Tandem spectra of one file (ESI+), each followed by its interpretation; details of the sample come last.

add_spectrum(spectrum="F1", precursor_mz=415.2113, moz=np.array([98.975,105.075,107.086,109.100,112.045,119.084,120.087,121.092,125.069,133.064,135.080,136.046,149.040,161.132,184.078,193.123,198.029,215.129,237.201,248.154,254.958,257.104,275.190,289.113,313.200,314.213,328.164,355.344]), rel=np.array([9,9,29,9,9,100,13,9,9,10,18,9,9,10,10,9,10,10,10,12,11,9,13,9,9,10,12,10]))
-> Composition C24H31O6+; not identified further. This scan alone may not settle the call. Eluted at 5.5 min.
Peak formulas, by exact mass: m/z 107.086 C8H11+; m/z 109.100 C8H13+; m/z 119.084 C9H11+; m/z 133.064 C9H9O+; m/z 135.080 C9H11O+; m/z 161.132 C12H17+; m/z 248.154 C19H20+•; m/z 328.164 C20H24O4+•

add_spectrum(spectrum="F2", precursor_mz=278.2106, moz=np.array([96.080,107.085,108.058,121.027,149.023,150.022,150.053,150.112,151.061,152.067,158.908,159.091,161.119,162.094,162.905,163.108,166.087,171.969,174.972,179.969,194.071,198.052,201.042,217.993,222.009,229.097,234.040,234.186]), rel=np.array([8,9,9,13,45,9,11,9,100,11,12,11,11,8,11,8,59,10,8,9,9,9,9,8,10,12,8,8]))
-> [M+H]+ of C17H27NO2; a weak lead is 2-Ethylhexyl 4-(dimethylamino)benzoate, CCCCC(CC)COC(=O)c1ccc(N(C)C)cc1 or something close to it. Likely class: Benzene and substituted derivatives. Eluted at 4.4 min.
Structure candidates for C17H27NO2 [M+H]+, most likely first: 2-Ethylhexyl 4-(dimethylamino)benzoate, CCCCC(CC)COC(=O)c1ccc(N(C)C)cc1: 0.24; Terbucarb, CNC(=O)Oc1c(C(C)(C)C)cc(C)cc1C(C)(C)C: 0.08; octyl 4-(dimethylamino)benzoate, CCCCCCCCOC(=O)c1ccc(N(C)C)cc1: 0.03; other: 0.65
Peak formulas, by exact mass: m/z 96.080 C6H10N+ (loss of C11H18O2); m/z 107.085 C8H11+ (loss of C9H17NO2); m/z 121.027 C7H5O2+ (loss of C10H23N); m/z 150.053 C8H8NO2+ (loss of C9H20); m/z 151.061 C8H9NO2+•; m/z 161.119 C11H15N+•; m/z 166.087 C9H12NO2+ (loss of C8H16); m/z 234.186 C15H24NO+ (loss of C2H4O)

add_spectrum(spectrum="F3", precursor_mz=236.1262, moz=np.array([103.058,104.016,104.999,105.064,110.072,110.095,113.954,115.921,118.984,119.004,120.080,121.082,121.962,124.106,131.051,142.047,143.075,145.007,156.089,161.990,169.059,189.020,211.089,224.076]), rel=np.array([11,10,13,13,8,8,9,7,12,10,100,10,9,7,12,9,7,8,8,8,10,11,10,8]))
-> Likely formula C13H17NO3 ([M+H]+, ion C13H18NO3+). Some main peaks are unassigned, so the spectrum may be mixed. Eluted at 4.7 min.

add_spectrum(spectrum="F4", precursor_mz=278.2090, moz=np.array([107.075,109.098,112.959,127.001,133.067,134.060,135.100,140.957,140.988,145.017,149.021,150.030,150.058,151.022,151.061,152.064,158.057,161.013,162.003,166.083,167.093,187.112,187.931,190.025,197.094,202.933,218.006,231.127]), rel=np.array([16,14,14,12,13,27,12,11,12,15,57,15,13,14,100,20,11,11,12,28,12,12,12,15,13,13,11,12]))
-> Ion formula probably C17H28NO2+. Some main peaks are unassigned, so the spectrum may be mixed. Eluted at 1.1 min.

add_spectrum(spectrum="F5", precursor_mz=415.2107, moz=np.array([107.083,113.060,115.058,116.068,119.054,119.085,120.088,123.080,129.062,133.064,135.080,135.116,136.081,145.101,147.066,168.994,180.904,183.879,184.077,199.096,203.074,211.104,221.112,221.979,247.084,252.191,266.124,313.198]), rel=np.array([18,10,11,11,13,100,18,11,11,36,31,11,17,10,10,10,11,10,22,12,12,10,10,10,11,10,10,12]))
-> Composition C24H31O6+; not identified further. This scan alone may not settle the call. Eluted at 5.8 min.
Peak formulas, by exact mass: m/z 113.060 C6H9O2+; m/z 119.085 C9H11+; m/z 123.080 C8H11O+; m/z 133.064 C9H9O+; m/z 135.080 C9H11O+; m/z 135.116 C10H15+; m/z 145.101 C11H13+; m/z 199.096 C10H15O4+

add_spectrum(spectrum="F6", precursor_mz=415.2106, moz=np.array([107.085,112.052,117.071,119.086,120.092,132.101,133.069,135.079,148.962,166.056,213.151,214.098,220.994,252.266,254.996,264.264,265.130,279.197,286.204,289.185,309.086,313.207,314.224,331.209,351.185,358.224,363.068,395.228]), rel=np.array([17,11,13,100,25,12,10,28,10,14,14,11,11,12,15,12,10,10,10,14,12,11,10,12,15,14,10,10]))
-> Ion formula probably C24H31O6+. Eluted at 5.7 min.

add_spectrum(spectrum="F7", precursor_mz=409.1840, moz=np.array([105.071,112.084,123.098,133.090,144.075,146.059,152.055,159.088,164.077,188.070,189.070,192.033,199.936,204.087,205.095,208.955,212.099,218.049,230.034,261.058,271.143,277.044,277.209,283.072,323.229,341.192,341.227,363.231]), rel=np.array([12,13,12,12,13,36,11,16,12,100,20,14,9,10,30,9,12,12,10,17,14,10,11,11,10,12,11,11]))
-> Likely formula C22H24N4O4 ([M+H]+, ion C22H25N4O4+). Eluted at 1.7 min.
Peak formulas, by exact mass: m/z 144.075 C5H10N3O2+; m/z 146.059 C9H8NO+; m/z 188.070 C11H10NO2+; m/z 189.070 C15H9+; m/z 205.095 C11H13N2O2+; m/z 271.143 C16H19N2O2+ (loss of C6H6N2O2); m/z 283.072 C15H11N2O4+ (loss of C7H14N2)

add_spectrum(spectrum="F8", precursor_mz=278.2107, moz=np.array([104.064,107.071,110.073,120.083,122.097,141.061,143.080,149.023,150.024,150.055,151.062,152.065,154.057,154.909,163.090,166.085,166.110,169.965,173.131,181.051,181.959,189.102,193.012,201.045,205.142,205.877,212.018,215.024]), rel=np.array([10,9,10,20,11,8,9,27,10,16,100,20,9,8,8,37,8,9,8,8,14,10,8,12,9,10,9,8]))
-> [M+H]+ of C17H27NO2; a weak lead is 2-Ethylhexyl 4-(dimethylamino)benzoate, CCCCC(CC)COC(=O)c1ccc(N(C)C)cc1 or something close to it. Eluted at 3.2 min.
Structure candidates for C17H27NO2 [M+H]+, most likely first: 2-Ethylhexyl 4-(dimethylamino)benzoate, CCCCC(CC)COC(=O)c1ccc(N(C)C)cc1: 0.24; 2-ethylhexyl 3-(dimethylamino)benzoate, CCCCC(CC)COC(=O)c1cccc(N(C)C)c1: 0.05; octyl 4-(dimethylamino)benzoate, CCCCCCCCOC(=O)c1ccc(N(C)C)cc1: 0.04; other: 0.67
Peak formulas, by exact mass: m/z 122.097 C8H12N+ (loss of C9H16O2); m/z 150.055 C8H8NO2+ (loss of C9H20); m/z 151.062 C8H9NO2+•; m/z 166.085 C9H12NO2+ (loss of C8H16); m/z 173.131 C13H17+ (loss of C4H11NO2)

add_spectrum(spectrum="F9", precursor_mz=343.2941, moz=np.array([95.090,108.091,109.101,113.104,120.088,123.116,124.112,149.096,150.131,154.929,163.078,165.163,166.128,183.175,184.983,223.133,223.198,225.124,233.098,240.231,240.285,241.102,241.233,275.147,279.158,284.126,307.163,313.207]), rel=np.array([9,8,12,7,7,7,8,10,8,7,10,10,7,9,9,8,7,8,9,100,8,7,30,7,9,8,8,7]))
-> Ion formula probably C19H39N2O3+. Eluted at 5.8 min.
Peak formulas, by exact mass: m/z 109.101 C8H13+; m/z 123.116 C9H15+; m/z 124.112 C8H14N+; m/z 149.096 C10H13O+ (loss of C9H26N2O2); m/z 165.163 C12H21+ (loss of C7H18N2O3); m/z 240.231 C15H30NO+ (loss of C4H9NO2)

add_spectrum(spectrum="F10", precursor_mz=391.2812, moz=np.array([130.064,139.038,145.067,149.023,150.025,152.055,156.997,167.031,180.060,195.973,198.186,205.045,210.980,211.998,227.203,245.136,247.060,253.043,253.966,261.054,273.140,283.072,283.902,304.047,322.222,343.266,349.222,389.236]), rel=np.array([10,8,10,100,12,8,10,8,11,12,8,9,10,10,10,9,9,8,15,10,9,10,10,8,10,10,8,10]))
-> Composition C24H39O4+; not identified further. Some main peaks are unassigned, so the spectrum may be mixed. Eluted at 1.1 min.

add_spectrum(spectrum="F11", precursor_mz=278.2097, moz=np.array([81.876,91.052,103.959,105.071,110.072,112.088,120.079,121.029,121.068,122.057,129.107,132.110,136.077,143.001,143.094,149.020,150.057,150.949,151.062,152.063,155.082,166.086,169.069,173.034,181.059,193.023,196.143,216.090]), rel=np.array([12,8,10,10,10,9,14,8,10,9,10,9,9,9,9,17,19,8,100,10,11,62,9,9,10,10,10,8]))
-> [M+H]+ of C17H27NO2; a weak lead is 2-Ethylhexyl 4-(dimethylamino)benzoate, CCCCC(CC)COC(=O)c1ccc(N(C)C)cc1 or something close to it. Likely class: Benzene and substituted derivatives. Eluted at 3.8 min.
Structure candidates for C17H27NO2 [M+H]+, most likely first: 2-Ethylhexyl 4-(dimethylamino)benzoate, CCCCC(CC)COC(=O)c1ccc(N(C)C)cc1: 0.09; Terbucarb, CNC(=O)Oc1c(C(C)(C)C)cc(C)cc1C(C)(C)C: 0.03; other: 0.88
Peak formulas, by exact mass: m/z 105.071 C8H9+ (loss of C9H19NO2); m/z 121.029 C7H5O2+ (loss of C10H23N); m/z 151.062 C8H9NO2+•; m/z 166.086 C9H12NO2+ (loss of C8H16)

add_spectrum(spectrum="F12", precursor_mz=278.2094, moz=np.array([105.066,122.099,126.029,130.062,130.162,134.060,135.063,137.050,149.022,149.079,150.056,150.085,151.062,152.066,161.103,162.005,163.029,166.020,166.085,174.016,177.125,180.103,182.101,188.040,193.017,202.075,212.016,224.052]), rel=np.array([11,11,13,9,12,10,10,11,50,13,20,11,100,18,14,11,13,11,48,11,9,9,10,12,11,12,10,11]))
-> [M+H]+ of C17H27NO2; probably 2-Ethylhexyl 4-(dimethylamino)benzoate, CCCCC(CC)COC(=O)c1ccc(N(C)C)cc1 or a near isomer. Some main peaks are unassigned, so the spectrum may be mixed. Eluted at 4.3 min.

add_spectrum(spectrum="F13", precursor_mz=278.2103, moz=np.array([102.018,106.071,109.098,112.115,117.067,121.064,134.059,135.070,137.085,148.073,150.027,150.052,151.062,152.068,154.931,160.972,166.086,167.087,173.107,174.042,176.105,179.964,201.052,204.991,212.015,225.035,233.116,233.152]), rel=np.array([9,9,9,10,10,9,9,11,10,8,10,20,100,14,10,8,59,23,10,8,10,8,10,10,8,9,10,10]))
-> [M+H]+ of C17H27NO2; a weak lead is 2-Ethylhexyl 4-(dimethylamino)benzoate, CCCCC(CC)COC(=O)c1ccc(N(C)C)cc1 or something close to it. Eluted at 5.4 min.
Structure candidates for C17H27NO2 [M+H]+, most likely first: 2-Ethylhexyl 4-(dimethylamino)benzoate, CCCCC(CC)COC(=O)c1ccc(N(C)C)cc1: 0.24; octyl 4-(dimethylamino)benzoate, CCCCCCCCOC(=O)c1ccc(N(C)C)cc1: 0.04; Terbucarb, CNC(=O)Oc1c(C(C)(C)C)cc(C)cc1C(C)(C)C: 0.04; other: 0.68
Peak formulas, by exact mass: m/z 121.064 C8H9O+ (loss of C9H19NO); m/z 134.059 C8H8NO+ (loss of C9H20O); m/z 151.062 C8H9NO2+•; m/z 166.086 C9H12NO2+ (loss of C8H16); m/z 233.152 C15H21O2+ (loss of C2H7N)

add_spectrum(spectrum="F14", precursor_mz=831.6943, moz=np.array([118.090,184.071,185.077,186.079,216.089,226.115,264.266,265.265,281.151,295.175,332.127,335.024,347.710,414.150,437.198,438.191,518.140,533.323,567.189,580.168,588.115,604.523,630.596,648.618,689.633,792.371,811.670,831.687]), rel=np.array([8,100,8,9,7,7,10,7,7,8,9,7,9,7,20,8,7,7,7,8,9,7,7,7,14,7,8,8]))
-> A weak lead: SM 42:1;O3, C47H95N2O7P, [M+H]+. This scan alone may not settle the call. Eluted at 5.6 min.
Peak formulas, by exact mass: m/z 184.071 C9H12O4+•; m/z 264.266 C18H34N+; m/z 831.687 C47H96N2O7P+ precursor

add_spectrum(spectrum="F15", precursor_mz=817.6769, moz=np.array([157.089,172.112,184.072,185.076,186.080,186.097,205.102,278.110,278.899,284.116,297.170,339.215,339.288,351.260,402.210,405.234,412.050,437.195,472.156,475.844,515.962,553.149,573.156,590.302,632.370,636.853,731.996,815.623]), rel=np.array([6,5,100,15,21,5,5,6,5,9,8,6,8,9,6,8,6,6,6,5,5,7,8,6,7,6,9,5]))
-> A weak lead: PC O-38:2, C46H90NO7P, [M+NH4]+. This scan alone may not settle the call. Eluted at 5.6 min.
Peak formulas, by exact mass: m/z 172.112 C12H14N+; m/z 184.072 C5H15NO4P+; m/z 205.102 C16H13+; m/z 339.288 C21H39O3+

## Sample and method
Organism: Homo sapiens
MS platform: maXis
Material: cystic fibrosis sputum
Treatment: culture in medium at set pH
Dose: pH 6.5
Clinical group: cystic fibrosis
Project: WinCF pH Experiment Dec 2015
